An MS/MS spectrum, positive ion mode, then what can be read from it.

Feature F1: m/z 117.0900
strong (>30%): 59.050 [C3H7O+ (loss of C3H6O)] 69.034 [C4H5O+ (loss of C2H8O)] 75.026
medium (5-30%): 57.034 [C3H5O+ (loss of C3H8O)] 58.066 71.050 [C4H7O+ (loss of C2H6O)] 72.045 72.081 73.029 [C3H5O2+ (loss of C3H8)] 88.076 89.060 [C4H9O2+ (loss of C2H4)] 89.079 93.037 99.044
-> Likely formula C6H12O2 ([M+H]+, ion C6H13O2+). RT 4.6 min.
Candidates for C6H12O2 [M+H]+, with the chance of each: 3-ethoxy-1-methoxyprop-1-ene, CCOCC=COC (0.05) | 3-methyldioxepane, CC1CCCCOO1 (0.05) | ethoxymethoxycyclopropane, CCOCOC1CC1 (0.05) | 2,2,4-Trimethyl-1,3-dioxolane, CC1COC(C)(C)O1 (0.04) | other (0.81)

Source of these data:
Organisms in the study include: Bacteria, Fungi
Mass spectrometer: Q Exactive Plus
Sample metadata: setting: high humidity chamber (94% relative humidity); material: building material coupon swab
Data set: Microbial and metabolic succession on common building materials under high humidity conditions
